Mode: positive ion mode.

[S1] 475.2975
    97.0658	49 <C6H9O+>
    109.1006	30
    111.0810	28
    123.0440	41
    123.0783	48
    137.0589	54
    175.0149	34
    179.0663	29
    179.1038	27
    181.0824	54
    205.1196	41
    251.0474	999
    251.1248	26
    252.0530	112
    253.0557	29
    255.1202	55
    267.1202	27
    269.0600	35
    307.1090	798 <C16H20O4P+>
    308.1117	140
    363.1724	613 <C20H28O4P+>
    364.1724	160
    403.3218	35
    417.2217	26
    419.2373	65 <C24H36O4P+ (C4H8 lost)>
    420.2424	33
    473.2336	31
    473.3142	39
Result: Likely formula C28H43O4P ([M+H]+, ion C28H44O4P+). Likely class: Organic phosphoric acids and derivatives. Estimated probability 0.88. Observed at 8.0 min.
Candidates for C28H43O4P [M+H]+, with the chance of each: bis(2,4-ditert-butylphenyl) hydrogen phosphate, CC(C)(C)c1ccc(OP(=O)(O)Oc2ccc(C(C)(C)C)cc2C(C)(C)C)c(C(C)(C)C)c1 (30%); bis(2,6-ditert-butylphenyl) hydrogen phosphate, CC(C)(C)c1cccc(C(C)(C)C)c1OP(=O)(O)Oc1c(C(C)(C)C)cccc1C(C)(C)C (7%); CC(C)(C)CC(C)(C)c1ccc(OP(=O)(O)Oc2ccc(C(C)(C)CC(C)(C)C)cc2)cc1 (4%); bis(3,5-ditert-butylphenyl) hydrogen phosphate, CC(C)(C)c1cc(OP(=O)(O)Oc2cc(C(C)(C)C)cc(C(C)(C)C)c2)cc(C(C)(C)C)c1 (3%); none of these (56%)

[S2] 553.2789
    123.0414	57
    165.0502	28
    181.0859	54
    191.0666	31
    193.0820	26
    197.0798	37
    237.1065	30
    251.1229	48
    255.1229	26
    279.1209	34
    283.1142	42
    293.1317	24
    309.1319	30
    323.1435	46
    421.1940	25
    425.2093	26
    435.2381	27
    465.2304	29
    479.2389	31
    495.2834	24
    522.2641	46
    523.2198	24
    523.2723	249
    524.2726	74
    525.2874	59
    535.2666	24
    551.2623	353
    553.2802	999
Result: Best ion formula, uncertain: C30H42NaO8+. A better scan would help confirm this. Observed at 6.8 min.

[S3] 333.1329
    109.0669	54
    123.0452	999
    124.0475	65
    137.0634	55
    145.0650	305 <C10H9O+>
    146.0731	124
    149.0601	797 <C9H9O2+>
    150.0648	114
    159.0812	109 <C11H11O+>
    161.0592	310 <C10H9O2+>
    162.0641	64
    170.0721	48
    171.0850	49
    175.0305	55
    179.0708	354
    185.0953	88 <C13H13O+>
    187.0747	271 <C12H11O2+>
    205.0856	158 <C12H13O3+>
    209.0942	56
    227.1090	70
    231.0560	53
    236.0847	63
    237.0933	58
    253.0807	57
    255.1012	160 <C16H15O3+ (C2H6O3 lost)>
    279.1012	306 <C18H15O3+ (3 H2O lost)>
    280.1059	66
    297.1129	127 <C18H17O4+ (2 H2O lost)>
Result: Best ion formula, uncertain: C18H21O6+. Estimated probability 0.85. Observed at 3.0 min.

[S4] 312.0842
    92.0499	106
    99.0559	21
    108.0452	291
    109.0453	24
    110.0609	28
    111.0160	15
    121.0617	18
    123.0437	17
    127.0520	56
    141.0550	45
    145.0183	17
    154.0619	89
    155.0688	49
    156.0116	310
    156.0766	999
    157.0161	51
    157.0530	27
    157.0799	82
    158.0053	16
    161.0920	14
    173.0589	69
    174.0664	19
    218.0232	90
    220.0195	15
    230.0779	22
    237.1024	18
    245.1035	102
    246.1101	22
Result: [M+H]+ of C12H14N4O4S; a weak lead is Sulfadimethoxine, COc1cc(NS(=O)(=O)c2ccc(N)cc2)nc(OC)n1 or something close to it. What was isolated is the M+1 isotope of that ion. Estimated probability 0.60. Observed at 4.0 min.

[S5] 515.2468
    99.0451	243 <C5H7O2+>
    109.1034	151
    123.0424	999
    137.0576	440
    139.0763	210 <C8H11O2+>
    163.0725	166
    165.0546	190
    179.0656	247
    179.1084	281
    181.0840	360
    193.0808	158
    195.0999	263
    197.0790	232
    198.1269	147
    209.0773	197
    223.0983	232
    235.1284	208
    251.1240	166 <C12H20NaO4+>
    251.1536	160
    253.1097	274
    255.1216	362
    265.1088	254 <C14H17O5+>
    271.1171	158
    309.1688	335
    327.1779	191
    385.1817	142 <C17H30NaO8+>
    513.2283	210
    513.2673	228
Result: Likely formula C23H40O11 ([M+Na]+, ion C23H40NaO11+). A better scan would help confirm this. Estimated probability 0.70. Observed at 7.1 min.

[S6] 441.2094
    95.0857	445 <C7H11+>
    97.0647	335 <C6H9O+>
    109.1005	433 <C8H13+>
    121.0641	312
    121.1016	274 <C9H13+>
    123.0424	656
    137.0594	329
    153.0534	292 <C6H10NaO3+>
    163.0728	318
    169.0489	283 <C8H9O4+>
    181.0808	878
    183.0581	263
    193.0844	485
    195.0968	384
    209.0801	580
    223.0991	514
    235.1314	517
    237.1136	595
    237.1455	260 <C12H22NaO3+>
    251.0860	537
    251.1242	999 <C12H20NaO4+>
    253.1018	315
    253.1420	269
    255.1167	329
    267.1230	332
    269.1379	254
    295.1487	335
    439.2381	393
Result: Likely formula C20H34O9 ([M+Na]+, ion C20H34NaO9+). A better scan would help confirm this. Estimated probability 0.80. Observed at 7.5 min.

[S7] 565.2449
    109.1033	8
    123.0432	19
    137.0563	12
    139.0722	10 <C3H11N2O4+>
    155.0700	9 <C8H11O3+>
    181.0815	12
    193.0819	10
    267.1212	12
    293.1387	11
    307.1552	7
    319.2279	7
    477.2114	7
    489.2380	7
    492.2110	7
    493.2642	22
    494.2614	12
    505.2522	6
    506.2338	45
    507.2314	13 <C32H31N2O4+ (CH2N2O lost)>
    521.2521	16 <C32H33N4O3+ (CO2 lost)>
    522.2699	7
    536.2109	13
    537.2481	24 <C32H33N4O4+ (CO lost)>
    538.2557	9
    539.2687	7
    562.4091	12
    563.3571	8
    565.2443	999 <precursor>
Result: Best ion formula, uncertain: C33H33N4O5+. Estimated probability 0.59. Observed at 7.0 min.

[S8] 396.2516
    121.0640	54
    123.0411	76
    155.0119	84
    157.0183	84
    187.1113	59 <C13H15O+>
    193.0867	59
    209.0759	117
    224.2368	999 <C15H30N+>
    225.2397	140
    227.0909	55
    242.2473	150 <C15H32NO+>
    251.0888	77
Result: Likely formula C18H38NO6P ([M+H]+, ion C18H39NO6P+). Estimated probability 0.70. Observed at 5.8 min.

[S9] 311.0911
    84.9638	27
    107.0488	98 <C7H7O+>
    109.0665	31
    121.0285	33
    145.0639	51 <C10H9O+>
    171.0402	36
    181.0851	40
    191.0858	69 <C15H11+>
    192.0891	36
    201.0553	30
    209.0965	48 <C15H13O+>
    211.0735	94
    218.0707	41
    219.0805	152 <C16H11O+ (C2H4O4 lost)>
    221.0964	64 <C16H13O+ (C2H2O4 lost)>
    227.0611	30
    229.0771	33
    231.0811	42 <C17H11O+ (CH4O4 lost)>
    237.0906	77 <C16H13O2+ (C2H2O3 lost)>
    247.0748	999 <C17H11O2+ (CH2O2 + H2O lost)>
    248.0786	125
    249.0849	80
    253.0900	69
    265.0858	147 <C17H13O3+ (CH2O2 lost)>
    275.0676	41
    277.0855	30
    293.0781	33
    311.0940	64 <precursor>
Result: Likely formula C18H14O5 ([M+H]+, ion C18H15O5+). Estimated probability 0.87. Observed at 3.5 min.

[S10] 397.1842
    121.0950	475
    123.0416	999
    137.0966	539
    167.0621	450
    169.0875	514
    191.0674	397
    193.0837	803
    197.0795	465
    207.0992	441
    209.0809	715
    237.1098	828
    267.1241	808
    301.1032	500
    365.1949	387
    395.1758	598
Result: Best ion formula, uncertain: C20H29O8+. A better scan would help confirm this. Some main peaks are unassigned, so the spectrum may be mixed. Observed at 7.6 min.

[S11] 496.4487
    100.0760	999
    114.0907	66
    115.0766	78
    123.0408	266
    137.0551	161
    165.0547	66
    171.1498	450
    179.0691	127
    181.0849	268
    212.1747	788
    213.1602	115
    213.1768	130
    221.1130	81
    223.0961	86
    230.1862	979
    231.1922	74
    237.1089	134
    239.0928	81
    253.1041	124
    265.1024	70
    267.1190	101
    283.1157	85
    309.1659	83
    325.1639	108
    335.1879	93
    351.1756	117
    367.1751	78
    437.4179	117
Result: By mass alone: 115.0766 C6H11O2+. Formula candidates: C29H58N3O3+ (score 0.14, explains 58%). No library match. Observed at 7.9 min.

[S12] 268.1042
    110.0348	25
    119.0367	19
    121.0652	24
    135.0273	30
    136.0619	999 <C5H6N5+>
    136.9315	21
    137.0456	195
    150.0548	72 <C8H8NO2+>
    152.0566	145 <C5H6N5O+>
    153.0406	21
    154.9388	21
    174.9914	20
    176.0757	16
    208.9989	16
    268.1078	16
Result: Tentatively Adenosine, Nc1ncnc2c1ncn2C1OC(CO)C(O)C1O (C10H13N5O4, [M+H]+). Likely class: Purine nucleosides. Estimated probability 0.65. Observed at 0.4 min.
Candidates for C10H13N5O4 [M+H]+, with the chance of each: Adenosine, Nc1ncnc2c1ncn2C1OC(CO)C(O)C1O (65%); 2'-Deoxyguanosine, N=c1nc(O)c2ncn(C3CC(O)C(CO)O3)c2[nH]1 (3%); none of these (32%)

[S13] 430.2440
    95.0873	30
    99.0472	85
    115.0381	101 <C5H7O3+ (piece *C(=O)CCC(=O)OC)>
    123.1174	122 <C9H15+>
    128.1040	37
    133.0489	32
    159.0652	268 <C7H11O4+ (piece *CCOC(=O)CCC(=O)OC)>
    175.0284	31
    176.0914	59 <C7H14NO4+>
    216.1227	999 <C10H18NO4+>
    217.1290	44
    218.1285	40
    242.1386	94 <C12H20NO4+>
    430.2448	59 <precursor>
Result: [M+H]+ of C21H35NO8, probably COC(=O)CCC(=O)OCCN1C(C)(C)CC(OC(=O)CCC(=O)OC)CC1(C)C. Likely class: Carboxylic acids and derivatives. Estimated probability 0.77. Observed at 3.5 min.
Candidates for C21H35NO8 [M+H]+, with the chance of each: COC(=O)CCC(=O)OCCN1C(C)(C)CC(OC(=O)CCC(=O)OC)CC1(C)C (77%); none of these (23%)

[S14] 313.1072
    107.0493	90 <C7H7O+>
    119.0508	66
    145.0648	88 <C10H9O+>
    173.0591	171 <C11H9O2+>
    179.0860	158 <C14H11+>
    183.0789	94
    193.1015	75 <C15H13+>
    197.0965	131 <C14H13O+>
    203.0846	66 <C16H11+>
    207.0788	243
    210.0672	154
    211.0769	139 <C14H11O2+>
    221.0958	517 <C16H13O+ (C2H4O4 lost)>
    222.1003	84
    225.0911	907 <C15H13O2+ (C3H4O3 lost)>
    226.0941	142
    231.0800	68 <C17H11O+ (CH6O4 lost)>
    239.1060	173 <C16H15O2+ (C2H2O3 lost)>
    249.0912	798 <C17H13O2+ (CH2O2 + H2O lost)>
    250.0934	148
    253.0860	258 <C16H13O3+ (C2H4O2 lost)>
    267.1014	999 <C17H15O3+ (CH2O2 lost)>
    268.1048	204
    271.0980	104 <C16H15O4+ (C2H2O lost)>
    277.0858	284 <C18H13O3+ (2 H2O lost)>
    278.0891	64
    295.0961	411 <C18H15O4+ (H2O lost)>
    296.1000	55
Result: Likely formula C18H16O5 ([M+H]+, ion C18H17O5+). Estimated probability 0.90. Observed at 3.7 min.

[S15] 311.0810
    65.0405	11
    92.0501	155 <C6H6N+ (piece *c1ccc(N)cc1)>
    93.0555	19
    99.0555	10
    108.0448	400 <C6H6NO+>
    109.0483	29
    110.0598	15
    124.0509	10
    126.0663	13
    127.0506	43 <C5H7N2O2+>
    141.0536	43
    154.0615	105 <C6H8N3O2+ (piece *Nc1cc(OC)nc(OC)n1)>
    155.0688	59
    156.0115	331 <C6H6NO2S+ (piece *S(=O)(=O)c1ccc(N)cc1)>
    156.0769	999 <C6H10N3O2+ (piece *Nc1cc(OC)nc(OC)n1)>
    157.0148	23
    157.0483	22
    157.0793	64
    158.0075	14
    173.0586	86
    218.0224	82 <C6H8N3O4S+ (piece *S(=O)(=O)Nc1cc(OC)nc(OC)n1)>
    230.0799	40
    245.1031	93 <C12H13N4O2+ (H2O2S lost)>
    246.1060	14
    311.0806	131 <precursor>
Result: [M+H]+ of C12H14N4O4S, probably Sulfadimethoxine, COc1cc(NS(=O)(=O)c2ccc(N)cc2)nc(OC)n1. Likely class: Benzene and substituted derivatives. Estimated probability 0.79. Observed at 3.9 min.
Candidates for C12H14N4O4S [M+H]+, with the chance of each: Sulfadimethoxine, COc1cc(NS(=O)(=O)c2ccc(N)cc2)nc(OC)n1 (79%); sulphamoprine, COc1cc(OC)nc(NS(=O)(=O)c2ccc(N)cc2)n1 (9%); Sulfadoxine, COc1ncnc(NS(=O)(=O)c2ccc(N)cc2)c1OC (5%); none of these (7%)

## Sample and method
Sample origin: Ceratotherium simum simum
MS platform: maXis
Preparation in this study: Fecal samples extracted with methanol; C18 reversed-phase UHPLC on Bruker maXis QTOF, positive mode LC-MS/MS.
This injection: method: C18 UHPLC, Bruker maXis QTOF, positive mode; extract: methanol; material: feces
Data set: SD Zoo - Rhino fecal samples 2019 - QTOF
